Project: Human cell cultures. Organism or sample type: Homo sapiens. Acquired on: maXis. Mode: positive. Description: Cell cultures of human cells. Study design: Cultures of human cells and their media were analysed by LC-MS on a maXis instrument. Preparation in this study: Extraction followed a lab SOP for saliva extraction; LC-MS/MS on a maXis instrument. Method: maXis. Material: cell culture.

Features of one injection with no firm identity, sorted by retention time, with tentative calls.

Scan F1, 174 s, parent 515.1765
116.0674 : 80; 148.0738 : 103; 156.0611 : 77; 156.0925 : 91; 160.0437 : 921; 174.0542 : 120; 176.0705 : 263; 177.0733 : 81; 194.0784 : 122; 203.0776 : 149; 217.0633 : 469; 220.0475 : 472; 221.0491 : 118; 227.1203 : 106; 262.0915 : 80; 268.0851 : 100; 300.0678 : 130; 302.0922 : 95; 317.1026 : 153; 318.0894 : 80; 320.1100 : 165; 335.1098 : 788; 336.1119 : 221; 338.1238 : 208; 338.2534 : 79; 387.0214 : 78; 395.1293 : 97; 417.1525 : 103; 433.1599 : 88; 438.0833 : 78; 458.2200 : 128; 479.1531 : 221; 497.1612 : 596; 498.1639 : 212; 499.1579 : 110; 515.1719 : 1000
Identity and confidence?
Losses from the precursor: H2O to 497.1612, 2 H2O to 479.1531, C6H12O6 to 335.1098.

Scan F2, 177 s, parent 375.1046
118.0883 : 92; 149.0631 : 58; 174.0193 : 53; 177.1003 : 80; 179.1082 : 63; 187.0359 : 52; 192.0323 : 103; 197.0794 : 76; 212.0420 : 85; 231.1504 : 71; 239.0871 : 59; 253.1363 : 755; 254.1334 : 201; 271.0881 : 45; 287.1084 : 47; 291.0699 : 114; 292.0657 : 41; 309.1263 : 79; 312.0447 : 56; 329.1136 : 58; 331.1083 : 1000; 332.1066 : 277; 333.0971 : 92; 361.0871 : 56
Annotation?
Ion formula probably C16H20N2NaO5S+. A better scan would help confirm this.

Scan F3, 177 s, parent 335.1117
116.0760 : 92; 156.0432 : 137; 160.0430 : 65 C6H10NO2S+; 173.0701 : 61 C10H9N2O+; 189.0632 : 75; 203.0857 : 146 C8H15N2O2S+; 209.0219 : 74; 217.0659 : 1000 C8H13N2O3S+; 218.0685 : 197; 219.0584 : 58; 220.0440 : 580 C11H10NO2S+; 221.0505 : 208; 239.1170 : 62 C15H15N2O+ (CH4O3S lost); 289.0919 : 51; 317.0998 : 148 C16H17N2O3S+ (H2O lost); 333.0650 : 76; 335.1090 : 901 C16H19N2O4S+ precursor
Which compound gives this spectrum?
[M+H]+ of C16H18N2O4S; probably Penicillin G, CC1(C)SC2C(NC(=O)Cc3ccccc3)C(=O)N2C1C(=O)O or a near isomer. (p = 0.72).
Possible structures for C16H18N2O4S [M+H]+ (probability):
- Penicillin G, CC1(C)SC2C(NC(=O)Cc3ccccc3)C(=O)N2C1C(=O)O, p=72%
- benzylpenicillenic acid, CC(C)(S)C(NC=C1N=C(Cc2ccccc2)OC1=O)C(=O)O, p=4%
- something else, p=24%

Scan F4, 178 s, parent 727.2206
160.0444 : 102 C6H10NO2S+; 174.0550 : 58; 253.1318 : 500; 254.1351 : 76; 309.1259 : 113; 331.1056 : 378; 332.1152 : 62; 353.1176 : 327; 354.1241 : 54; 375.0996 : 1000; 376.1009 : 144; 377.0951 : 48; 540.1393 : 40
Annotation?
Ion formula probably C32H40N4NaO10S2+. Another ion of the same compound would help confirm this. (p = 0.68)

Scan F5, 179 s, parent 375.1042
118.0843 : 97; 129.0540 : 56; 161.0500 : 96; 174.0683 : 67; 175.0613 : 56 C7H11O5+; 193.0412 : 41; 199.0869 : 118; 210.0472 : 50; 231.1157 : 81; 239.0875 : 45; 253.1294 : 917; 254.1331 : 45; 270.1066 : 72; 273.0446 : 57; 273.0861 : 57; 282.8403 : 48; 287.1157 : 45; 291.0707 : 214; 292.0726 : 53; 309.0241 : 51; 309.1335 : 45; 310.1317 : 65; 331.1064 : 1000 C15H20N2NaO3S+ (CO2 lost); 332.1190 : 136; 333.0936 : 42 C16H17N2O4S+ (H3NaO lost); 333.1154 : 44; 373.2266 : 71
Best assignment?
Likely formula C16H20N2O5S ([M+Na]+, ion C16H20N2NaO5S+). (p = 0.83).
Possible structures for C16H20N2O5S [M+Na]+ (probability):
- Benzylpenicilloic acid, CC1(C)SC(C(NC(=O)Cc2ccccc2)C(=O)O)NC1C(=O)O, p=53%
- CC(C)(S)C(NC=C(NC(=O)Cc1ccccc1)C(=O)O)C(=O)O, p=10%
- CC1(C)C(C(=O)O)N2C(=O)C(NC(=O)Cc3ccccc3)C2[SH]1O, p=5%
- something else, p=32%

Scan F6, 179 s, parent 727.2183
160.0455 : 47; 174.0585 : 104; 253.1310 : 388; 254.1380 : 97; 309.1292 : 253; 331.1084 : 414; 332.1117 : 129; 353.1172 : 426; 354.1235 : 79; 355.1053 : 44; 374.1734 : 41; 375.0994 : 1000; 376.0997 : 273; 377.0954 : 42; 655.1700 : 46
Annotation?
Likely formula C16H20N2O5S ([2M+Na]+, ion C32H40N4NaO10S2+). Another ion of the same compound would help confirm this. (p = 0.74)

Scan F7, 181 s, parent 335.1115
89.0622 : 212; 116.0711 : 164 C5H10NO2+; 160.0394 : 277 C9H6NO2+; 161.0444 : 107; 176.0735 : 107 C7H14NO2S+; 207.0544 : 148 C13H7N2O+; 217.0599 : 1000 C11H9N2O3+; 218.0633 : 144; 218.0937 : 60; 220.0413 : 405; 271.0877 : 78; 287.1513 : 154; 289.1054 : 166; 300.0672 : 131 C16H14NO3S+ (H2O + NH3 lost); 305.8416 : 146; 316.1315 : 148; 318.1075 : 113; 335.1093 : 743 C16H19N2O4S+ precursor
What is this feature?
[M+H]+ of C16H18N2O4S; probably Penicillin G, CC1(C)SC2C(NC(=O)Cc3ccccc3)C(=O)N2C1C(=O)O or a near isomer. (p = 0.88).
Possible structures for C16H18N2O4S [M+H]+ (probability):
- Penicillin G, CC1(C)SC2C(NC(=O)Cc3ccccc3)C(=O)N2C1C(=O)O, p=39%
- something else, p=61%

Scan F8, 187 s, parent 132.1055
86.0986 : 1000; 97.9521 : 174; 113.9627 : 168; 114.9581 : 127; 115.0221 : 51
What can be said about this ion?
Losses from the precursor: CH2O2 to 86.0986. By mass alone: 86.0986 C5H12N+. Commonly read as 86.0986 (leucine or isoleucine immonium), though other structures fit.

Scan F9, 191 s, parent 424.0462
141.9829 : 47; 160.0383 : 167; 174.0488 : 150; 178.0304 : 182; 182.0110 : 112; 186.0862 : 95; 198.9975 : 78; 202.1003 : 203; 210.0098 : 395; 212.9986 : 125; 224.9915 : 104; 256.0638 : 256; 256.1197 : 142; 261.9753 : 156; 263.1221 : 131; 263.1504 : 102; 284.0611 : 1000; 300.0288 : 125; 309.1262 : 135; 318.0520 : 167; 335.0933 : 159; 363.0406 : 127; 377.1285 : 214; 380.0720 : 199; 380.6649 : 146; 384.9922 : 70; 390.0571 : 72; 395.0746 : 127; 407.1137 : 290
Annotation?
Tentative formulas, best first: C18H20BrClN3O2+ (71% of fragment height).

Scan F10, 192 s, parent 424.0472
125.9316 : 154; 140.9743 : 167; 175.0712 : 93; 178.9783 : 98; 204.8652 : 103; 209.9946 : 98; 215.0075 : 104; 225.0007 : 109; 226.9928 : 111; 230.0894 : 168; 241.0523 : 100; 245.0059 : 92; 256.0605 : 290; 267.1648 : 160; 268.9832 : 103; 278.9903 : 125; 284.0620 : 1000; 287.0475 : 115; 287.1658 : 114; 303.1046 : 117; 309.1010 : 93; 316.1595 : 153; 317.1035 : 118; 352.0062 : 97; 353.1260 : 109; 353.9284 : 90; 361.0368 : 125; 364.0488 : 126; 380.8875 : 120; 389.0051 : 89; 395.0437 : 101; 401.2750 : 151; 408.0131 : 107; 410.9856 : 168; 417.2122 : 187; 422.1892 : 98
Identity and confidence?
No annotation.

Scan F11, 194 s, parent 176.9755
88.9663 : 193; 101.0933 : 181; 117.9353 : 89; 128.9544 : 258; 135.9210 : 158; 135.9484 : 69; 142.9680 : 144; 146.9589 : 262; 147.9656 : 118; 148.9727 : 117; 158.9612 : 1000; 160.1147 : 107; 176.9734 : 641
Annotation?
Reads as inorganic or metal-containing ion. (p = 0.80)

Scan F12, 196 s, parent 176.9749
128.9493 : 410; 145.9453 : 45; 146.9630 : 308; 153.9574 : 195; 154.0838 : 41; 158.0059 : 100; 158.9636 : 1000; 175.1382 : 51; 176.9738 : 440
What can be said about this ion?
Reads as inorganic or metal-containing ion. (p = 0.80)

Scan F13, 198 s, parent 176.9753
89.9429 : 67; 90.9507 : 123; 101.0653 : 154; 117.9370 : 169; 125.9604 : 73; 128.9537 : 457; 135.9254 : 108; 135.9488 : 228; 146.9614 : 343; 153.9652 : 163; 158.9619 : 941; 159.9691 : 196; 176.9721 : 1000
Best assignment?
Reads as inorganic or metal-containing ion. (p = 0.80)

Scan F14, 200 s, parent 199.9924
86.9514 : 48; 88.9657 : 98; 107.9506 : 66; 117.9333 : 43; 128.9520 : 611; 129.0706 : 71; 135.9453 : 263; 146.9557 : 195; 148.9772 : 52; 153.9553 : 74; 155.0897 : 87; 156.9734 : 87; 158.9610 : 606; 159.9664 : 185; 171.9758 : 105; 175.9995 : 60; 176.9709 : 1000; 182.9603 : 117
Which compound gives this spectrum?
Reads as inorganic or metal-containing ion. (p = 0.80)

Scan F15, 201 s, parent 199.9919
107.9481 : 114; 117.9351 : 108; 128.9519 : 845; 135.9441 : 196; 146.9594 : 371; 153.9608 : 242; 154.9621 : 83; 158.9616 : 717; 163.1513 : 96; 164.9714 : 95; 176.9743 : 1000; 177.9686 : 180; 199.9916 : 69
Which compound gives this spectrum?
Reads as inorganic or metal-containing ion. (p = 0.80)

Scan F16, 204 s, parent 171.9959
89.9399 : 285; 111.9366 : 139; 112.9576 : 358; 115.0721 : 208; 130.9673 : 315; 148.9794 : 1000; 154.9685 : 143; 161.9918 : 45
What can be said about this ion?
Reads as inorganic or metal-containing ion. A better scan would help confirm this. (p = 0.76)
